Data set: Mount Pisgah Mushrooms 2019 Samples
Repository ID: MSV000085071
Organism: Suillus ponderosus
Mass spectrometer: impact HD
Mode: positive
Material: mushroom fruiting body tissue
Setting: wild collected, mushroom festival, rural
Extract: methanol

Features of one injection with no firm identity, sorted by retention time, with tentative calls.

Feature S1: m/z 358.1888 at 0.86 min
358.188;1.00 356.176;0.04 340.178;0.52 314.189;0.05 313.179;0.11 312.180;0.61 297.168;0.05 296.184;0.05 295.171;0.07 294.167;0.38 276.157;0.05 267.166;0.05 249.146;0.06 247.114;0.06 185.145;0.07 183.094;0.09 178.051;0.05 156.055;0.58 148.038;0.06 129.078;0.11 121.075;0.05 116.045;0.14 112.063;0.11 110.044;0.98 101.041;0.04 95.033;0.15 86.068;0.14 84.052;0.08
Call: Neutral losses: H2O to 340.178. Fragments with one fitting formula: 156.055 C9H6N3+.

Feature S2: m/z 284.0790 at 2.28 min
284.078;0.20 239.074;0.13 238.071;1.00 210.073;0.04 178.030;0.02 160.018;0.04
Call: No confident match or formula.

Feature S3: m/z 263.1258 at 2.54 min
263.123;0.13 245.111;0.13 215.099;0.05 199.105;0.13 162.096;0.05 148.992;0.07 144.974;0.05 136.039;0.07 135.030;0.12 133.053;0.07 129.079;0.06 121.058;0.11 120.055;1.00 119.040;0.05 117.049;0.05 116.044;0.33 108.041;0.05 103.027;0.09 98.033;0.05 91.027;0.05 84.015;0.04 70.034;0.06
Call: Fragments with one fitting formula: 120.055 C6H6N3+. Candidate ion formulas, none certain: C11H15N6O2+ 0.16.

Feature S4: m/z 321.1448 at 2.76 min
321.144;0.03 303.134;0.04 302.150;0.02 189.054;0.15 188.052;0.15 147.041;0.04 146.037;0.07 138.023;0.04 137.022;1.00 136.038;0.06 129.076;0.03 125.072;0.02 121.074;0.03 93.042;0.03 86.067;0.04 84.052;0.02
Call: Tentative composition C16H21N2O5+.

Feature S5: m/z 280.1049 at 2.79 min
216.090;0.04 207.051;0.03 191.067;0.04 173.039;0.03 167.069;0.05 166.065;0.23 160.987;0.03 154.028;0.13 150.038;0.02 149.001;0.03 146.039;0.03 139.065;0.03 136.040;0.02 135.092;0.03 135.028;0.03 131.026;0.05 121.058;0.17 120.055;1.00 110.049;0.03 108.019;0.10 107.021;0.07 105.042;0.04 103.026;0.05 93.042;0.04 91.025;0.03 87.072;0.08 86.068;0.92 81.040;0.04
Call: Fragments with one fitting formula: 120.055 C6H6N3+, 108.019 C4H2N3O+.

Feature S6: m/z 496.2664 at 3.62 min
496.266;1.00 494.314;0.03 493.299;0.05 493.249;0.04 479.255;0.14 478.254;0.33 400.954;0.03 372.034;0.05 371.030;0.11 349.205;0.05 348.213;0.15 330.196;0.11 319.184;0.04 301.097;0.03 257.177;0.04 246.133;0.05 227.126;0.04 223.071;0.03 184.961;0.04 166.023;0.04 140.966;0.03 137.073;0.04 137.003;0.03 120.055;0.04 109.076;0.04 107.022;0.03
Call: Neutral losses: H2O to 478.254. Fragments with one fitting formula: 109.076 C6H9N2+.

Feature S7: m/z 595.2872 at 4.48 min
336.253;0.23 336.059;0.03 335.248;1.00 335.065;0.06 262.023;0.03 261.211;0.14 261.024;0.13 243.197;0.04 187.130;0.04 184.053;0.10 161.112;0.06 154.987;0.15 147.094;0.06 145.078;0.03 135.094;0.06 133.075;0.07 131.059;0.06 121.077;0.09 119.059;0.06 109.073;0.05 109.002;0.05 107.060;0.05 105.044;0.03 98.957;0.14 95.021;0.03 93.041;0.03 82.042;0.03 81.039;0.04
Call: Fragments with one fitting formula: 131.059 C8H7N2+, 107.060 C6H7N2+.

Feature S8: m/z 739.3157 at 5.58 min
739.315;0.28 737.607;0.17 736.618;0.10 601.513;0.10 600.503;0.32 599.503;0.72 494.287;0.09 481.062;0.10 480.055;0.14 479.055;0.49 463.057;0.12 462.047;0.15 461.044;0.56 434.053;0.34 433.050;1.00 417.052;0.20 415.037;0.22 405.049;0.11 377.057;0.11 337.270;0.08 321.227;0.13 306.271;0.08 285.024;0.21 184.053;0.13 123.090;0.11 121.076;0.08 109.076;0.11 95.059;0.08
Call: Fragments with one fitting formula: 121.076 C7H9N2+, 109.076 C6H9N2+.
